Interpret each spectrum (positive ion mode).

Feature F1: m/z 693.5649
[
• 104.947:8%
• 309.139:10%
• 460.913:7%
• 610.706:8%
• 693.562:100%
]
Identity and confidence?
Reads as inorganic or metal-containing ion. Elutes at 8.6 min.

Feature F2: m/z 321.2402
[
• 55.055:9% "C4H7+"
• 67.055:32% "C5H7+"
• 69.071:17% "C5H9+"
• 79.055:11% "C6H7+"
• 81.071:36% "C6H9+"
• 83.086:15% "C6H11+"
• 87.045:15% "C4H7O2+"
• 91.055:9% "C7H7+"
• 93.071:15% "C7H9+"
• 95.050:10% "C6H7O+"
• 95.086:45% "C7H11+"
• 107.086:11% "C8H11+"
• 109.102:25% "C8H13+"
• 113.060:64% "C6H9O2+"
• 121.102:18% "C9H13+"
• 123.117:10% "C9H15+"
• 133.102:13% "C10H13+"
• 321.242:100% "precursor"
]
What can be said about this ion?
Tentative composition C18H34NaO3+. Elutes at 6.8 min.

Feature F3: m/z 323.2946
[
• 55.055:15% "C4H7+"
• 57.034:8% "C3H5O+"
• 57.071:9% "C4H9+"
• 67.055:28% "C5H7+"
• 69.071:13% "C5H9+"
• 81.070:58% "C6H9+"
• 83.086:21% "C6H11+"
• 87.045:12% "C4H7O2+"
• 95.050:26% "C6H7O+"
• 95.086:41% "C7H11+"
• 97.102:19% "C7H13+"
• 109.102:19% "C8H13+"
• 109.890:8%
• 111.117:8% "C8H15+"
• 113.060:100% "C6H9O2+"
• 121.101:8% "C9H13+"
• 123.117:14% "C9H15+"
• 323.296:37% "precursor"
]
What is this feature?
Likely formula C21H38O2 ([M+H]+, ion C21H39O2+). Elutes at 7.0 min.
Ranked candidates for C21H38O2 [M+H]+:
- pentadecyl (2E,4E)-hexa-2,4-dienoate, CC=CC=CC(=O)OCCCCCCCCCCCCCCC (0.18)
- something else (0.82)

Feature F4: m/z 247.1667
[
• 57.071:5% "C4H9+"
• 67.055:12% "C5H7+"
• 69.071:11% "C5H9+"
• 79.055:10% "C6H7+"
• 81.071:26% "C6H9+"
• 93.070:23% "C7H9+"
• 95.086:28% "C7H11+"
• 107.086:19% "C8H11+"
• 109.102:14% "C8H13+"
• 121.102:42% "C9H13+"
• 123.117:8% "C9H15+"
• 124.087:100%
• 135.117:38% "C10H15+"
• 137.133:6% "C10H17+"
• 149.133:28% "C11H17+ (C5H6O2 lost)"
• 163.148:20% "C12H19+ (C4H4O2 lost)"
• 177.164:14% "C13H21+ (C3H2O2 lost)"
• 191.181:9% "C14H23+ (C2O2 lost)"
]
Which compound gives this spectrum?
Tentative composition C16H23O2+. Elutes at 6.8 min.

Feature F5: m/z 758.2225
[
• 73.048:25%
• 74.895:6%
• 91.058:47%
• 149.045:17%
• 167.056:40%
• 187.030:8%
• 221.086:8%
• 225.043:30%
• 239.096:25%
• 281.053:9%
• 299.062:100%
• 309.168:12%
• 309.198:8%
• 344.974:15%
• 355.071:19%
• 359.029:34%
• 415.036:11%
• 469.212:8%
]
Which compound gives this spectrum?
Reads as siloxane background ion. Elutes at 9.6 min.

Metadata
Organism: Homo sapiens
Acquired on: Q Exactive
Method: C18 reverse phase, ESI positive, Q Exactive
Time: visit T3
Treatment: anti-inflammatory diet
Clinical group: rheumatoid arthritis
Material: feces
Extract: methanol-water (1:1)
Data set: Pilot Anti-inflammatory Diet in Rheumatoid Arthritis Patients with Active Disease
